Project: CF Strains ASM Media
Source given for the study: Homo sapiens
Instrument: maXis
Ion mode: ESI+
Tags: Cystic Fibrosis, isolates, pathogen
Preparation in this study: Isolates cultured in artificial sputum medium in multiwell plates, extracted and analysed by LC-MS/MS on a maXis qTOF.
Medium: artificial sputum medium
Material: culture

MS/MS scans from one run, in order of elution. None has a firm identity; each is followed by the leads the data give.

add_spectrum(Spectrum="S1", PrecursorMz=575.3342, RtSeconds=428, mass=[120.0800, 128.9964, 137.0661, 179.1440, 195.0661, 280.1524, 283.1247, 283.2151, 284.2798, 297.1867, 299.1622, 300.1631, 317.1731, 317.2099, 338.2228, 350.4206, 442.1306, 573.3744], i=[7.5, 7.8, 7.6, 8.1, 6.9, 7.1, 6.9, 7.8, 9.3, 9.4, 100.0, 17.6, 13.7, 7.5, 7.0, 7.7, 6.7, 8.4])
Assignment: Tentative composition C34H48NaO6+.
Fragment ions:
  m/z 179.1440 C12H19O+
  m/z 195.0661 C10H11O4+
  m/z 297.1867 C20H25O2+

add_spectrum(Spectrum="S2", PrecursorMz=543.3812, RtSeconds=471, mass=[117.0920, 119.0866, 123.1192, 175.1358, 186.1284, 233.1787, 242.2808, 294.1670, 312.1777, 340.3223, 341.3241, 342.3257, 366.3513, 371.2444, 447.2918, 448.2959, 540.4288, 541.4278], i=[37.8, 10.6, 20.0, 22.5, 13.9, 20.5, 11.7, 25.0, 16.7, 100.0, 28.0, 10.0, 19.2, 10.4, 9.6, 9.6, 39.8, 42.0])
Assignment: Fragments with one fitting formula: 119.0866 C9H11+, 117.0920 C6H13O2+.

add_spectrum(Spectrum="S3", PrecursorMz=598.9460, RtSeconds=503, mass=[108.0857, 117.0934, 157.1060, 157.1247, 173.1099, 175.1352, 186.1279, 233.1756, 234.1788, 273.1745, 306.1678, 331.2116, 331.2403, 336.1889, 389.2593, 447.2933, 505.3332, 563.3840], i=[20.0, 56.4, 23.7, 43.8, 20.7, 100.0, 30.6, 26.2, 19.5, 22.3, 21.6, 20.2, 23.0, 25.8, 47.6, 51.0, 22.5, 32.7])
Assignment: Unassigned.

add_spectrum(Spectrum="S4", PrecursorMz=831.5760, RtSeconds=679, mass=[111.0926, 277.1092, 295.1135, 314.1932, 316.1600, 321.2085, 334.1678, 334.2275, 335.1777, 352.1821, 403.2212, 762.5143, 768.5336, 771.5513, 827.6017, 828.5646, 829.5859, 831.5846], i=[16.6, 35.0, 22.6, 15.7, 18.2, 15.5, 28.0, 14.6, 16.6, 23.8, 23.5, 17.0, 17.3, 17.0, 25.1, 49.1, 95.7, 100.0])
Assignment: Losses from the precursor: C2H4O2 to 771.5513. Fragments with one fitting formula: 111.0926 C6H11N2+.
